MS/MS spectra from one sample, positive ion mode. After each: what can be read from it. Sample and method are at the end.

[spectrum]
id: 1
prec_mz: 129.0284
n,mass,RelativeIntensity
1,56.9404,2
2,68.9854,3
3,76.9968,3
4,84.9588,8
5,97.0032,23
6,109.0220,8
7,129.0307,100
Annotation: Likely inorganic or metal-containing ion. A better scan would help confirm this. Estimated probability 0.72. Observed at 1068 s.

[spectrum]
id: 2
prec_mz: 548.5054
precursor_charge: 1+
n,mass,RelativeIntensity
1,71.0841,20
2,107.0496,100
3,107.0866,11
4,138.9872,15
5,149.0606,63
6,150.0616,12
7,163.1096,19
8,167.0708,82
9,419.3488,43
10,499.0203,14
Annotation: Likely Irganox 1076, CCCCCCCCCCCCCCCCCCOC(=O)CCc1cc(C(C)(C)C)c(O)c(C(C)(C)C)c1 or a close isomer (C35H62O3, [M+NH4]+). A better scan would help confirm this. Estimated probability 0.78. Observed at 1039 s.
Annotated peaks: 107.0496: C7H7O+; 107.0866: C8H11+; 149.0606: C9H9O2+; 167.0708: C9H11O3+
Structure candidates for C35H62O3 [M+NH4]+, most likely first: Irganox 1076, CCCCCCCCCCCCCCCCCCOC(=O)CCc1cc(C(C)(C)C)c(O)c(C(C)(C)C)c1 (0.78); other (0.22)

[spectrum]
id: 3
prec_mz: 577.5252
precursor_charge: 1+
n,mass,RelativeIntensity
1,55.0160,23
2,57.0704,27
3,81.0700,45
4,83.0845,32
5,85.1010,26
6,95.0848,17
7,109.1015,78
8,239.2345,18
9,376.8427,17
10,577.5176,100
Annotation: Unknown. Observed at 1079 s.

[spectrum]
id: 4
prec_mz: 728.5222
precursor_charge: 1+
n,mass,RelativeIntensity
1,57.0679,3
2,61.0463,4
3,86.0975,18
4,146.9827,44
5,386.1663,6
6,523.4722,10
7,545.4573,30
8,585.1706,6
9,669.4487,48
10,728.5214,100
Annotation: Ion C38H76NNaO8P+, likely [M+Na]+ of C38H76NO8P; structure open. Likely class: Glycerophospholipids. Estimated probability 0.72. Observed at 1019 s.
Annotated peaks: 146.9827: C2H5NaO4P+; 545.4573: C35H61O4+; 669.4487: C35H67NaO8P+ (loss of C3H9N); 728.5214: C38H76NNaO8P+ (precursor)

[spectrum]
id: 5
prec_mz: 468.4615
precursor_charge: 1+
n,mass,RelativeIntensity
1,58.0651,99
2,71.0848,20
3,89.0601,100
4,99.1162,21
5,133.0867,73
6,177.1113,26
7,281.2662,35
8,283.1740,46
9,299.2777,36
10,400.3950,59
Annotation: Not annotated. Observed at 1049 s.

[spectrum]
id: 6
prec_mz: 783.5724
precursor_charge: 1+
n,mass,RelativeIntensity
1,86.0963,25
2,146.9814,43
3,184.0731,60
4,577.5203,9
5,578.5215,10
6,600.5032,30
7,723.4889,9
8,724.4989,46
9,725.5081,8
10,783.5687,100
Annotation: Mass differences fit C3H9N to 724.4989. Observed at 1043 s.

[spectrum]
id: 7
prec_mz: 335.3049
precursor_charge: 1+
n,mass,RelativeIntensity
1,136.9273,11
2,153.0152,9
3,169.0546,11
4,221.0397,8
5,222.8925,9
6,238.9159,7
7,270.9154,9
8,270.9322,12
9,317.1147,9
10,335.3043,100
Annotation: Tentative composition C19H40N2NaO+. Another ion of the same compound would help confirm this. Observed at 1078 s.

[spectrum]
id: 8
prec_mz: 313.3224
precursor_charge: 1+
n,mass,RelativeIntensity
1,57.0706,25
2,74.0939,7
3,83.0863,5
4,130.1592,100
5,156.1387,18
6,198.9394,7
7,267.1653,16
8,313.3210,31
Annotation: Ion C19H41N2O+, likely [M+H]+ of C19H40N2O; structure open. Likely class: Organic carbonic acids and derivatives. A better scan would help confirm this. Estimated probability 0.90. Observed at 1067 s.
Annotated peaks: 57.0706: C4H9+; 83.0863: C6H11+; 130.1592: C8H20N+; 156.1387: C9H18NO+; 313.3210: C19H41N2O+ (precursor)
Structure candidates for C19H40N2O [M+H]+, most likely first: 1-decyl-3-octylurea, CCCCCCCCCCNC(=O)NCCCCCCCC (0.45); other (0.55)

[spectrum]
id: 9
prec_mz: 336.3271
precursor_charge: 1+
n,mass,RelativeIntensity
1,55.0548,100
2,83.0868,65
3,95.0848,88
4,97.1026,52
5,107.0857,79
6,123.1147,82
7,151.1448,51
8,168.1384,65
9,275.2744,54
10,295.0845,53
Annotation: Tentatively the lipid FA 22:2 amide (C22H41NO, [M+H]+). Observed at 1052 s.

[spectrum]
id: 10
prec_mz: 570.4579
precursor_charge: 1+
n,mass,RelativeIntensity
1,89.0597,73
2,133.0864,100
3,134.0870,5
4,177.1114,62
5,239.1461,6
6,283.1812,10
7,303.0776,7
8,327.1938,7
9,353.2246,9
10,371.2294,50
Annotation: No annotation. Observed at 1062 s.

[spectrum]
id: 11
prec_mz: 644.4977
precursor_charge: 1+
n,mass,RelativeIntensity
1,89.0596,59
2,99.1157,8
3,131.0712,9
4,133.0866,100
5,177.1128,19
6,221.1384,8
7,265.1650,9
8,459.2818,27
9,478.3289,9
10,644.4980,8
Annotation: Ion C32H70NO11+, likely [M+NH4]+ of C32H66O11; structure open. Likely class: Organooxygen compounds. Estimated probability 0.86. Observed at 1041 s.
Annotated peaks: 89.0596: C4H9O2+; 131.0712: C6H11O3+; 133.0866: C6H13O3+; 177.1128: C8H17O4+; 221.1384: C10H21O5+; 265.1650: C12H25O6+; 459.2818: C20H43O11+; 644.4980: C32H70NO11+ (precursor)
Structure candidates for C32H66O11 [M+NH4]+, most likely first: CCCCCCCCCCCCOCCOCCOCCOCCOCCOCCOCCOCCOCCOCCO (0.37); CC(C)CC(C)CC(CC(C)C)OCCOCCOCCOCCOCCOCCOCCOCCOCCOCCO (0.06); CCCCCCCCCCC(C)OCCOCCOCCOCCOCCOCCOCCOCCOCCOCCO (in silico) (0.04); other (0.53)

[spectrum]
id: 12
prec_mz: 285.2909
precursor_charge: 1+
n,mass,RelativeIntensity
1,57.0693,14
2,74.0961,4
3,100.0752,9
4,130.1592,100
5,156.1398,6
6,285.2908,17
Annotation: Likely 1,1,3,3-Tetrabutylurea, CCCCN(CCCC)C(O)=[N+](CCCC)CCCC (C17H36N2O, [M+H]+). Estimated probability 0.72. Observed at 1019 s.
Annotated peaks: 57.0693: C4H9+ (piece *CCCC); 74.0961: C4H12N+; 100.0752: C5H10NO+; 130.1592: C8H20N+ (piece *N(CCCC)CCCC); 285.2908: C17H37N2O+ (precursor)
Structure candidates for C17H37N2O [M+H]+, most likely first: 1,1,3,3-Tetrabutylurea, CCCCN(CCCC)C(O)=[N+](CCCC)CCCC (0.72); other (0.28)

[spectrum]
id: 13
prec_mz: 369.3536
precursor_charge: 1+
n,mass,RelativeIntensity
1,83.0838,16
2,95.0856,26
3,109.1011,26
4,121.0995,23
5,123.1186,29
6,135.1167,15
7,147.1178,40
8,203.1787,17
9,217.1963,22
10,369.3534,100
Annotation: Tentative composition C27H45+. Estimated probability 0.72. Observed at 1029 s.
Annotated peaks: 95.0856: C7H11+; 109.1011: C8H13+; 135.1167: C10H15+; 147.1178: C11H15+; 203.1787: C15H23+; 217.1963: C16H25+; 369.3534: C27H45+ (precursor)
Structure candidates, most likely first: Cholesterol, CC(C)CCCC(C)C1CCC2C3CC=C4CC(O)CCC4(C)C3CCC12C as [M+H-H2O]+ (0.10); CC(C)=CCCC(C)C1CCC2C3CC=C4CCCCC4(C)C3CCC12C as [M+H]+ (0.03); Cholesta-3,5-diene, CC(C)CCCC(C)C1CCC2C3CC=C4C=CCCC4(C)C3CCC12C as [M+H]+ (0.03); other (0.84)

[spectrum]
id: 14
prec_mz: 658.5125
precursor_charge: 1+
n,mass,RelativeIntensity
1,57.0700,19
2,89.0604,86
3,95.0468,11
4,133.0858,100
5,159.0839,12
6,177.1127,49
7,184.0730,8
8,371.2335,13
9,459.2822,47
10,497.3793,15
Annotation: Ion C33H72NO11+, likely [M+NH4]+ of C33H68O11; structure open. Estimated probability 0.84. Observed at 1065 s.
Annotated peaks: 57.0700: C4H9+; 89.0604: C4H9O2+; 133.0858: C6H13O3+; 177.1127: C8H17O4+; 459.2822: C20H43O11+
Structure candidates for C33H68O11 [M+NH4]+, most likely first: CCCCCCCCCCCC(C)OCCOCCOCCOCCOCCOCCOCCOCCOCCOCCO (0.13); C13-Alcohol-10-ethoxylate, CCCCCCCCCCCCCOCCOCCOCCOCCOCCOCCOCCOCCOCCOCCO (0.11); other (0.76)

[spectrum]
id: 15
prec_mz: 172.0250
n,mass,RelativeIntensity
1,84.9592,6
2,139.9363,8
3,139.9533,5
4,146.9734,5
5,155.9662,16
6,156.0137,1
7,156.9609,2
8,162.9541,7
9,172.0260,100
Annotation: Likely inorganic or metal-containing ion. Estimated probability 0.65. Observed at 1090 s.

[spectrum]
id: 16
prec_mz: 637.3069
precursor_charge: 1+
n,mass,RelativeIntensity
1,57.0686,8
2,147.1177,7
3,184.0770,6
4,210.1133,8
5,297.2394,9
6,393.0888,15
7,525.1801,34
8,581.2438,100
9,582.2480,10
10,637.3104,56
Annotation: Mass differences fit C4H8 to 581.2438. Observed at 1051 s.

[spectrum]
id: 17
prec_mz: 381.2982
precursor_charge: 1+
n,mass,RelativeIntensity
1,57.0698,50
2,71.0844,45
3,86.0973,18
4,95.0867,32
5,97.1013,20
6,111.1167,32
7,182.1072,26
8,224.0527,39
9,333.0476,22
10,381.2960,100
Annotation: Unknown. Observed at 1076 s.

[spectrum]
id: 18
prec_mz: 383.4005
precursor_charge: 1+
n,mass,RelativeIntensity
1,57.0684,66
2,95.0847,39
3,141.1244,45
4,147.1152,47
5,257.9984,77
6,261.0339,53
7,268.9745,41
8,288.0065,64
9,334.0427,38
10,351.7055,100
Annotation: Not annotated. Observed at 1017 s.

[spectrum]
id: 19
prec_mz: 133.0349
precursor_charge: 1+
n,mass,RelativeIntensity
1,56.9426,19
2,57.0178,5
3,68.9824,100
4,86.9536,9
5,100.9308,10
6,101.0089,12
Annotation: Likely magnesium adduct ion: MgC3H9O4+. Estimated probability 0.74. Observed at 1080 s.

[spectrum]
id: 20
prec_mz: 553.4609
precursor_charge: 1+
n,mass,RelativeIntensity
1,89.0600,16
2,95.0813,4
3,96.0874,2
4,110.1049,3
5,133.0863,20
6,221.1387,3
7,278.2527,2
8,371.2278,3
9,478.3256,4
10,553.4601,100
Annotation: [M+Na]+ of C35H62O3; a weak lead is Irganox 1076, CCCCCCCCCCCCCCCCCCOC(=O)CCc1cc(C(C)(C)C)c(O)c(C(C)(C)C)c1 or something close to it. Another ion of the same compound would help confirm this. Estimated probability 0.52. Observed at 1063 s.

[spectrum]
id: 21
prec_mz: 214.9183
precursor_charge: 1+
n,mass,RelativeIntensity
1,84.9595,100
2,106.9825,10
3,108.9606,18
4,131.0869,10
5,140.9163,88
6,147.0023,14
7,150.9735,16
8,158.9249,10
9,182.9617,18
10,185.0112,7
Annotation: Likely inorganic or metal-containing ion. Estimated probability 0.80. Observed at 1073 s.

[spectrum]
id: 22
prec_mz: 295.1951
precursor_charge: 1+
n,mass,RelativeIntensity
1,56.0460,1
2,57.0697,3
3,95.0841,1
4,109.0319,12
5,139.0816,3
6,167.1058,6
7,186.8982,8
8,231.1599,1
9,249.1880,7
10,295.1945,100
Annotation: Tentative composition C14H31O4S+. Estimated probability 0.62. Observed at 1036 s.
Annotated peaks: 57.0697: C4H9+; 109.0319: C3H9O2S+; 231.1599: C12H23O4+ (loss of C2H8S); 249.1880: C13H29O2S+ (loss of CH2O2); 295.1945: C14H31O4S+ (precursor)
Structure candidates for C14H30O4S [M+H]+, most likely first: sodium-tetradecyl-sulfate, CCCCC(CC)CCC(CC(C)C)OS(=O)(=O)O (0.46); other (0.54)

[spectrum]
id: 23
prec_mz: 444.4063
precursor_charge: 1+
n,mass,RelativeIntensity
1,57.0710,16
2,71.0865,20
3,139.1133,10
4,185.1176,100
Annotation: Tentative composition C26H54NO4+. Another ion of the same compound would help confirm this. Estimated probability 0.67. Observed at 1028 s.
Annotated peaks: 71.0865: C5H11+; 185.1176: C10H17O3+

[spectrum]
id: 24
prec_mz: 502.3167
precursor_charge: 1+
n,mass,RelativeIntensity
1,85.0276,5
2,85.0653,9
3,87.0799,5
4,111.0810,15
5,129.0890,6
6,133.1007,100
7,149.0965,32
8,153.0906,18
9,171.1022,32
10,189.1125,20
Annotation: Likely CCCc1ccc(C2OC(C(O)CO)C3OC(c4ccc(CCC)cc4)OC(CCC)C3O2)cc1 (C29H40O6, [M+NH4]+). Likely class: Benzene and substituted derivatives. Estimated probability 0.80. Observed at 1026 s.
Annotated peaks: 85.0276: C4H5O2+; 85.0653: C5H9O+; 87.0799: C5H11O+; 111.0810: C7H11O+; 133.1007: C10H13+; 149.0965: C10H13O+; 153.0906: C9H13O2+; 171.1022: C9H15O3+; 189.1125: C9H17O4+
Structure candidates for C29H40O6 [M+NH4]+, most likely first: CCCc1ccc(C2OC(C(O)CO)C3OC(c4ccc(CCC)cc4)OC(CCC)C3O2)cc1 (0.80); other (0.20)

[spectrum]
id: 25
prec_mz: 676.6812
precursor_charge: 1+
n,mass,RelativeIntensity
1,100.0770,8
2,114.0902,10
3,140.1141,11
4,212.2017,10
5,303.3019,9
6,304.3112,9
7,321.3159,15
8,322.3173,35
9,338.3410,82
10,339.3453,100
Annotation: No annotation. Observed at 1025 s.

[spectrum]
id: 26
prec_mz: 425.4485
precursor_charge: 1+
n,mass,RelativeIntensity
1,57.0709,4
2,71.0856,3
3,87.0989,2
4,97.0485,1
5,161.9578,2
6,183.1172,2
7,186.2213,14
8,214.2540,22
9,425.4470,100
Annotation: Likely 1-dodecyl-3-tetradecylurea, CCCCCCCCCCCCCCNC(=O)NCCCCCCCCCCCC or a close isomer (C27H56N2O, [M+H]+). Estimated probability 0.73. Observed at 1019 s.
Annotated peaks: 71.0856: C5H11+; 186.2213: C12H28N+; 214.2540: C14H32N+; 425.4470: C27H57N2O+ (precursor)
Structure candidates for C27H56N2O [M+H]+, most likely first: 1-dodecyl-3-tetradecylurea, CCCCCCCCCCCCCCNC(=O)NCCCCCCCCCCCC (0.73); other (0.27)

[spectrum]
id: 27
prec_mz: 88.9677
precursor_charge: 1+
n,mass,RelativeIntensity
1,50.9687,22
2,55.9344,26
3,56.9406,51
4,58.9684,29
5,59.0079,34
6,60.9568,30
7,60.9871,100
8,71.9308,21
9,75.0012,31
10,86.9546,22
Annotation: Likely inorganic or metal-containing ion. Estimated probability 0.80. Observed at 1089 s.

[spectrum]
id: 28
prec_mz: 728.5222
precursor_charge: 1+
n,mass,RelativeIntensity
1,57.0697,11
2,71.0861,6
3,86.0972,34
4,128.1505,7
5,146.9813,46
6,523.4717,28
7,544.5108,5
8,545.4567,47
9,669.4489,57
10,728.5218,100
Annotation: Ion C38H76NNaO8P+, likely [M+Na]+ of C38H76NO8P; structure open. Likely class: Glycerophospholipids. Estimated probability 0.72. Observed at 1049 s.
Annotated peaks: 57.0697: C4H9+; 71.0861: C5H11+; 86.0972: C5H12N+; 146.9813: C2H5NaO4P+; 544.5108: C36H66NO2+; 669.4489: C35H67NaO8P+ (loss of C3H9N); 728.5218: C38H76NNaO8P+ (precursor)

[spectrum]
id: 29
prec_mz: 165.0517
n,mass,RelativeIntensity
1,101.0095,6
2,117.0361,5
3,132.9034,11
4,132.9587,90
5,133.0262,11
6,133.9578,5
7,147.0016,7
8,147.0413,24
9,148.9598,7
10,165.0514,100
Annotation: Mass differences fit H2O to 147.0413, CH4O to 133.0262. Observed at 1092 s.

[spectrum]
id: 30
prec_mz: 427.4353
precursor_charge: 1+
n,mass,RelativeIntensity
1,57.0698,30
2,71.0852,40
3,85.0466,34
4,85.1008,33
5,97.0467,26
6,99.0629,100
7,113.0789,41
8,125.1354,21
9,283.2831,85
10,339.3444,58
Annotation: Not annotated. Observed at 1019 s.

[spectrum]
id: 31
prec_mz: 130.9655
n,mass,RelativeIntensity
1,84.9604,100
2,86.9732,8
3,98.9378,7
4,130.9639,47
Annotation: Likely inorganic or metal-containing ion. A better scan would help confirm this. Estimated probability 0.78. Observed at 1083 s.

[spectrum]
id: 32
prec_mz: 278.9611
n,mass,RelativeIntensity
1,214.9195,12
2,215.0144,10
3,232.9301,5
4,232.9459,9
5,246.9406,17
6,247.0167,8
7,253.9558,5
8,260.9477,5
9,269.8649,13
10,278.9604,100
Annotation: Likely inorganic or metal-containing ion. Estimated probability 0.65. Observed at 1094 s.

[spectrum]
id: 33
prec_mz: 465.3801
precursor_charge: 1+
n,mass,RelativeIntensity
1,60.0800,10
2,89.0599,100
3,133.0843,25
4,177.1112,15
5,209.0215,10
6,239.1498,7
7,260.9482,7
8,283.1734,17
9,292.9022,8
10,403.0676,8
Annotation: Tentative composition C25H53O7+. A better scan would help confirm this. Estimated probability 0.78. Observed at 1067 s.
Annotated peaks: 239.1498: C10H23O6+

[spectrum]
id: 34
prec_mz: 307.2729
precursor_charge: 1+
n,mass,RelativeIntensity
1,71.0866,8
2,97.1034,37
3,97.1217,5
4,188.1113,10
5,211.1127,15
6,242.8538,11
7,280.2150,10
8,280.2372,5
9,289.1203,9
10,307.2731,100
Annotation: The ion is C17H36N2NaO+. Another ion of the same compound would help confirm this. Observed at 1020 s.

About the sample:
Organism or sample type: Mus musculus
Instrument: 6545 Q-TOF LC/MS
Treatment: ARDS, engineered EVs (IL4)
Health: ARDS
Extract: chloroform-methanol-water (1:3:1)
Latitude and longitude as deposited: 40.00 N, 83.02 W
Material: bronchoalveolar lavage fluid
Data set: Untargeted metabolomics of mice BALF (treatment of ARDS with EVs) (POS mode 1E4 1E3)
Tags: BALF, Mouse, ARDS, lung inflammation, Extracellular vesicles
